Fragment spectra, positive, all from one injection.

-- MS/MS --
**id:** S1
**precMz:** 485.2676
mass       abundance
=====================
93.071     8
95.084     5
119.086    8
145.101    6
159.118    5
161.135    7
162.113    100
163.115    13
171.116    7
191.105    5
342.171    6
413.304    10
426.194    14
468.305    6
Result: Losses from the precursor: C3H9N to 426.194. Fragments with one fitting formula: 159.118 C12H15+, 119.086 C9H11+, 93.071 C7H9+. Observed at 313 s.

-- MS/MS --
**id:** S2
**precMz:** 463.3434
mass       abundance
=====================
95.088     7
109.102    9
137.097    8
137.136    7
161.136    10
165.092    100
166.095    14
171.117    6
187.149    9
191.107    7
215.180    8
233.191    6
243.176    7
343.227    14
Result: Tentative composition C28H47O5+. A better scan would help confirm this. Observed at 429 s.
Peak formulas, by exact mass: 109.102: C8H13+; 137.097: C9H13O+; 165.092: C10H13O2+; 171.117: C13H15+; 187.149: C14H19+; 191.107: C12H15O2+; 215.180: C16H23+; 233.191: C16H25O+; 243.176: C17H23O+

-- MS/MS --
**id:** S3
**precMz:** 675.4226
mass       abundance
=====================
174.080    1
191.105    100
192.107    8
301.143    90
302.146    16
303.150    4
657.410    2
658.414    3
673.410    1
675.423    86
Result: Formula candidates: C33H65NaO10P+ (score 0.19, explains 95%). Observed at 363 s.

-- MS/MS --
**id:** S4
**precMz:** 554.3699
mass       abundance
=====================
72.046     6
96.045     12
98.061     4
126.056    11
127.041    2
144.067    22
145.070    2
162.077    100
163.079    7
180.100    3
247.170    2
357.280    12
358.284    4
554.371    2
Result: Ion C30H52NO8+, likely [M+H]+ of C30H51NO8; structure open. Observed at 256 s.
Peak formulas, by exact mass: 72.046: C3H6NO+; 96.045: C5H6NO+; 98.061: C5H8NO+; 126.056: C6H8NO2+; 144.067: C6H10NO3+; 162.077: C6H12NO4+; 357.280: C24H37O2+; 554.371: C30H52NO8+ precursor

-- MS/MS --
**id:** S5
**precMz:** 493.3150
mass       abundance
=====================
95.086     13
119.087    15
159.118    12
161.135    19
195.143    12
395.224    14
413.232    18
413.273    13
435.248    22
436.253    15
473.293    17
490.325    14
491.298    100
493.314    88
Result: Fragments with one fitting formula: 159.118 C12H15+, 119.087 C9H11+, 95.086 C7H11+. Observed at 323 s.

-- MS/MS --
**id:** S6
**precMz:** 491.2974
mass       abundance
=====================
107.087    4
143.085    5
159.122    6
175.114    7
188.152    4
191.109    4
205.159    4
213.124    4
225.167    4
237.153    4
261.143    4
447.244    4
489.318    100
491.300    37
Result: Tentative composition C26H44NaO7+. A better scan would help confirm this. Much of the strong signal is not assigned to this ion. Observed at 312 s.

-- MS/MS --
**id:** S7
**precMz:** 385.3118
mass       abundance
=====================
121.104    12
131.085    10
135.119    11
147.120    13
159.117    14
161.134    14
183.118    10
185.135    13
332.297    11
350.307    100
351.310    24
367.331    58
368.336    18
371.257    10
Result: Ion formula C26H41O2+; adduct and structure open. A better scan would help confirm this. Much of the strong signal is not assigned to this ion. Observed at 303 s.

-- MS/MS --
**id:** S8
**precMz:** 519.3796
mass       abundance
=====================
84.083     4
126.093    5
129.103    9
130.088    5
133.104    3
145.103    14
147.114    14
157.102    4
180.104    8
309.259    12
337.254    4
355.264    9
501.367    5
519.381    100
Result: Ion C30H51N2O5+, likely [M+H]+ of C30H50N2O5; structure open. Observed at 265 s.
Peak formulas, by exact mass: 126.093: C7H12NO+; 129.103: C6H13N2O+; 130.088: C6H12NO2+; 145.103: C11H13+; 147.114: C6H15N2O2+; 157.102: C12H13+; 180.104: C10H14NO2+; 309.259: C23H33+; 355.264: C24H35O2+; 519.381: C30H51N2O5+ precursor
Ranked candidates for C30H50N2O5 [M+H]+: CC(CCC(=O)NC(CCCCN)C(=O)O)C1CCC2C3CCC4CC(O)CCC4(C)C3CC(=O)C12C (in silico), p=0.08; CC(CCC(=O)NC(CCCCN)C(=O)O)C12CCC3C4C(O)CC5CC(O)CCC5(C)C4CCC31C2, p=0.07; CC(=CCC(=O)NC(CCCCN)C(=O)O)C1CCC2C3C(O)CC4CC(O)CCC4(C)C3CCC12C (in silico), p=0.03; none of these, p=0.82

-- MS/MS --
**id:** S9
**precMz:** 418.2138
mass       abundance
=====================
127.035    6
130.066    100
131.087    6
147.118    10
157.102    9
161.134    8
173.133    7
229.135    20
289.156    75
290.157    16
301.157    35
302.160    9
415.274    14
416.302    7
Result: Ion C25H28N3O3+, likely [M+H]+ of C25H27N3O3; structure open. Observed at 322 s.
Peak formulas, by exact mass: 130.066: C9H8N+; 131.087: C10H11+; 147.118: C11H15+; 157.102: C12H13+; 161.134: C12H17+; 173.133: C13H17+; 229.135: C14H17N2O+; 289.156: C16H21N2O3+; 301.157: C17H21N2O3+

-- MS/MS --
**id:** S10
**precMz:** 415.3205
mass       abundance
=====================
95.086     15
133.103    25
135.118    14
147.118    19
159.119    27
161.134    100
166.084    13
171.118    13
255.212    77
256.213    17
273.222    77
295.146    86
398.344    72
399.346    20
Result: Ion C27H43O3+, likely [M+H]+ of C27H42O3; structure open. A better scan would help confirm this. Observed at 299 s.
Peak formulas, by exact mass: 95.086: C7H11+; 133.103: C10H13+; 135.118: C10H15+; 147.118: C11H15+; 161.134: C12H17+; 171.118: C13H15+; 255.212: C19H27+; 273.222: C19H29O+
Ranked candidates for C27H42O3 [M+H]+: C=C1CCC2(OC1)OC1CC3C4CCC5CC(O)CCC5(C)C4CCC3(C)C1C2C, p=0.18; CC1COC23OC4CC5C6CCC7CC(O)CCC7(C)C6CCC5(C)C4C2(C)C3C1, p=0.10; none of these, p=0.72

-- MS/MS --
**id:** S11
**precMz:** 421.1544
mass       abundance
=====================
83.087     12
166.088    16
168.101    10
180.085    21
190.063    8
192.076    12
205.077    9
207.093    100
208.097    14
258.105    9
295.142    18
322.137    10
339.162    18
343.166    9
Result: [M+H]+ of C22H21ClN6O; best candidate, uncertain: Losartan Carboxaldehyde, CCCCc1nc(Cl)c(C=O)n1Cc1ccc(-c2ccccc2-c2nn[nH]n2)cc1. Observed at 259 s.
Peak formulas, by exact mass: 83.087: C6H11+; 192.076: C7H8N6O+•; 205.077: C14H9N2+; 207.093: C14H11N2+; 339.162: C22H19N4+ (H3ClN2O lost)
Ranked candidates for C22H21ClN6O [M+H]+: Losartan Carboxaldehyde, CCCCc1nc(Cl)c(C=O)n1Cc1ccc(-c2ccccc2-c2nn[nH]n2)cc1, p=0.58; none of these, p=0.42

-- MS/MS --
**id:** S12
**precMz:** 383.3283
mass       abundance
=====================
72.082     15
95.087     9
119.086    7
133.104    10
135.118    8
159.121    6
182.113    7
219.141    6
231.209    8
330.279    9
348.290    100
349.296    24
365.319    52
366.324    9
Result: Formula candidates: C22H43N2O3+ (score 0.92, explains 49%). If right, neutral C22H42N2O3, [M+H]+. If C22H43N2O3+: main product ions: 365.319 C22H41N2O2+, 348.290 C22H38NO2+, 231.209 C12H27N2O2+, 135.118 C10H15+, 119.086 C9H11+, 95.087 C7H11+. Losses from the precursor: H2O to 365.319. Observed at 288 s.

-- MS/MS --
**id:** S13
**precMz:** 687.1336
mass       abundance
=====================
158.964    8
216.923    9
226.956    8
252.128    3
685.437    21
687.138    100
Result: Likely inorganic or metal-containing ion. A better scan would help confirm this. Observed at 636 s.

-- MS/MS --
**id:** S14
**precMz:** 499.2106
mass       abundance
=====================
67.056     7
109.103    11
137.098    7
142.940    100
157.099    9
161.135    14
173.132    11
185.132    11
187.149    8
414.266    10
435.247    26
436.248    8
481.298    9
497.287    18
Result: Fragments with one fitting formula: 109.103 C8H13+. Observed at 323 s.

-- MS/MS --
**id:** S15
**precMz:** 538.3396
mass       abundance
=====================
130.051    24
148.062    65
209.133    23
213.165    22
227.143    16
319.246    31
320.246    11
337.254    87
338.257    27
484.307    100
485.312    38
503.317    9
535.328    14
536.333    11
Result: Glu-CA, CC(CCC(=O)NC(CCC(=O)O)C(=O)O)C1CCC2C3C(O)CC4CC(O)CCC4(C)C3CC(O)C12C or a close isomer (C29H47NO8, [M+H]+). Observed at 279 s.

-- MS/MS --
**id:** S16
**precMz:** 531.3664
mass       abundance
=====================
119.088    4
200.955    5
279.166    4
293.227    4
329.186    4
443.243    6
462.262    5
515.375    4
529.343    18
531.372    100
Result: Tentative composition C30H52NaO6+. A better scan would help confirm this. Observed at 443 s.

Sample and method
Organism or sample type: Homo sapiens
Acquired on: maXis
Preparation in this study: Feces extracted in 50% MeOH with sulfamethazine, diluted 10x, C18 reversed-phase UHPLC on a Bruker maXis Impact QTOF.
Extract: 50% methanol
Material: feces
Treatment: no buffer
Method: C18 RP-UHPLC, Bruker maXis Impact
Clinical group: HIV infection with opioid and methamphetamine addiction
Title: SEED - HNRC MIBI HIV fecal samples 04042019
Keywords: CMI, SEED, HIV, fecal, Human
Repository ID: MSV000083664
